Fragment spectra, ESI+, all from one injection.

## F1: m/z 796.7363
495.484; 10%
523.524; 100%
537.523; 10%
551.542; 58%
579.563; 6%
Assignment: Best ion formula, uncertain: C49H98NO6+. Some main peaks are unassigned, so the spectrum may be mixed. Eluted at 71.3 min.

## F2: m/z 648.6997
312.326; 3% [C20H42NO+]
326.342; 1% [C21H44NO+]
340.357; 12% [C22H46NO+]
341.360; 2%
354.373; 1% [C23H48NO+]
648.701; 100% [C44H90NO+ precursor]
Assignment: [M+H]+ of C44H89NO; a weak lead is N-docosyldocosanamide, CCCCCCCCCCCCCCCCCCCCCCNC(=O)CCCCCCCCCCCCCCCCCCCCC or something close to it. Confidence 0.51. Eluted at 71.3 min.
Chance of each structure for C44H89NO [M+H]+: N-docosyldocosanamide, CCCCCCCCCCCCCCCCCCCCCCNC(=O)CCCCCCCCCCCCCCCCCCCCC (51%); other (49%)

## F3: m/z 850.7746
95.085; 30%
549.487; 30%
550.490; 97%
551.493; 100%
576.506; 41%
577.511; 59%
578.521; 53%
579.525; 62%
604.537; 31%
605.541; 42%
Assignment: The ion is C53H102NO6+. The selected precursor is its M+2 isotope peak. Eluted at 71.3 min.

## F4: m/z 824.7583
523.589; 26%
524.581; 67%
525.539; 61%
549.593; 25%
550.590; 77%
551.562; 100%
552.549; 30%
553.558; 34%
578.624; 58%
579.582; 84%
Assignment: Best ion formula, uncertain: C51H100NO6+. The selected precursor is its M+2 isotope peak. Eluted at 71.3 min.

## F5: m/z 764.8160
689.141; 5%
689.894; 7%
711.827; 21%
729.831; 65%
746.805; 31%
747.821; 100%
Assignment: Best ion formula, uncertain: C51H106NO2+. A better scan would help confirm this. Eluted at 71.6 min.

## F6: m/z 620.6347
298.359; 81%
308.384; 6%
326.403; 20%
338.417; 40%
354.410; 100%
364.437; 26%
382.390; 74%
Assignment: The ion is C41H82NO2+. A better scan would help confirm this. Some main peaks are unassigned, so the spectrum may be mixed. Eluted at 71.6 min.

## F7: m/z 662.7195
284.294; 21% [C18H38NO+]
312.326; 1% [C20H42NO+]
340.357; 35% [C22H46NO+]
356.388; 4% [C23H50NO+]
645.691; 3% [C45H89O+]
662.717; 100% [C45H92NO+ precursor]
Assignment: Best ion formula, uncertain: C45H92NO+. Confidence 0.67. Eluted at 71.6 min.
Chance of each structure for C45H91NO [M+H]+: CCCCCCCCCCCCCCCCCCCCCCCNC(=O)CCCCCCCCCCCCCCCCCCCCC (in silico) (17%); other (83%)

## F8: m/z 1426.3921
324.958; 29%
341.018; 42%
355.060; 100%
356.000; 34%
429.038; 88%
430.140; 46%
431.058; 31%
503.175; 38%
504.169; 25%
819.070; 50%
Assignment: Reads as siloxane background ion. A better scan would help confirm this. Confidence 0.93. Eluted at 71.7 min.

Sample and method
Species: Homo sapiens
Acquired on: LTQ Orbitrap Velos
This injection: time: 0 h; extract: MPLEx chloroform phase (lipids); material: primary human microvascular endothelial cells; treatment: mock infection; method: lipidomics, positive mode, HSS T3 column, LTQ Orbitrap Velos
Study: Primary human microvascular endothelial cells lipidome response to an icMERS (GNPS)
